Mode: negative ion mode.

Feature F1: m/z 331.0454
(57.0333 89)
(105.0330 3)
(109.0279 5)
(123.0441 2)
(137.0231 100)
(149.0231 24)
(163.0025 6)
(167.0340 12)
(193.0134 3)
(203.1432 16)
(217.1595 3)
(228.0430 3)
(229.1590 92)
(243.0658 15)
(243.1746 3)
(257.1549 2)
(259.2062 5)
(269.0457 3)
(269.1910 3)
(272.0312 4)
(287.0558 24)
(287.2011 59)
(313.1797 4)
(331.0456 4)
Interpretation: Fragments: 287.0558 C15H11O6-, 243.0658 C14H11O4-, 167.0340 C8H7O4-, 149.0231 C8H5O3-, 137.0231 C7H5O3-. Likely formula C16H12O8 ([M-H]-, ion C16H11O8-).

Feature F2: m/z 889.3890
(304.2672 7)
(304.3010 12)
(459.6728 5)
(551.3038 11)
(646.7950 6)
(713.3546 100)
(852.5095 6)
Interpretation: Best ion formula, uncertain: C42H65O18S-.

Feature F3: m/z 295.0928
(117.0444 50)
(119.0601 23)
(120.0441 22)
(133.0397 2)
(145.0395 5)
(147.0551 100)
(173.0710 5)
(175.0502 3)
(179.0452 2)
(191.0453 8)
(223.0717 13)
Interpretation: Fragments: 147.0551 C8H7N2O-, 119.0601 C7H7N2-, 117.0444 C7H5N2-. [M-H]- of C13H16N2O6, probably COC(=O)C(NC(=O)c1cccc(NC=O)c1O)C(C)O. Likely class: Benzene and substituted derivatives.
Candidates for C13H16N2O6 [M-H]-, with the chance of each: COC(=O)C(NC(=O)c1cccc(NC=O)c1O)C(C)O 0.77; not listed 0.23

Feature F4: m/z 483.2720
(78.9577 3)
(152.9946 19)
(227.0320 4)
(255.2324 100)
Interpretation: Fragments: 255.2324 C16H31O2-, 152.9946 C3H6O5P-. Tentatively the lipid LPG 16:0 (C22H45O9P, [M-H]-).

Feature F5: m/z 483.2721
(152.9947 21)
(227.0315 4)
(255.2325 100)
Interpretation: Fragments: 255.2325 C16H31O2-, 227.0315 C6H12O7P-, 152.9947 C3H6O5P-. Tentatively the lipid LPG 16:0 (C22H45O9P, [M-H]-).

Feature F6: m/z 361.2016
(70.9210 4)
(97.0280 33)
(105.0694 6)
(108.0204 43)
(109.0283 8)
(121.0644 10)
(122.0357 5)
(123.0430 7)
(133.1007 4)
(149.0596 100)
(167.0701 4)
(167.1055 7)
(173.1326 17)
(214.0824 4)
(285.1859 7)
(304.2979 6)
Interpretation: Best ion formula, uncertain: C21H29O5-. A better scan would help confirm this.

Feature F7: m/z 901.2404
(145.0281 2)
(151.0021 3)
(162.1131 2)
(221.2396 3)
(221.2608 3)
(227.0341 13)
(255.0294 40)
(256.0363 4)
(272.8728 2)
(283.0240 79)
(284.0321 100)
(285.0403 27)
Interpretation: Assigned ions: 285.0403 C15H9O6-, 227.0341 C13H7O4-. Likely formula C42H46O22 ([M-H]-, ion C42H45O22-). Likely class: Flavonoids.
Candidates for C42H46O22 [M-H]-, with the chance of each: CC1OC(OC2C(Oc3c(-c4ccc(O)cc4)oc4cc(OC5OC(COC(=O)C=Cc6ccc(O)cc6)C(O)C(O)C5O)cc(O)c4c3=O)OC(CO)C(O)C2O)C(O)C(O)C1O 0.23; CC1OC(Oc2c(-c3ccc(O)cc3)oc3cc(OC4OC(CO)C(O)C(O)C4O)cc(O)c3c2=O)C(OC2OC(COC(=O)C=Cc3ccc(O)cc3)C(O)C(O)C2O)C(O)C1O 0.09; Kaempferol 3-neohesperidoside-7-(2''-p-coumarylglucoside), CC1OC(OC2C(Oc3c(-c4ccc(O)cc4)oc4cc(OC5OC(CO)C(O)C(O)C5OC(=O)C=Cc5ccc(O)cc5)cc(O)c4c3=O)OC(CO)C(O)C2O)C(O)C(O)C1O 0.06; not listed 0.62

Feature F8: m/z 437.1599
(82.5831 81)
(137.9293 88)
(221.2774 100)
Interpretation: Best ion formula, uncertain: C25H25O7-. A better scan would help confirm this. Much of the strong signal is not assigned to this ion.
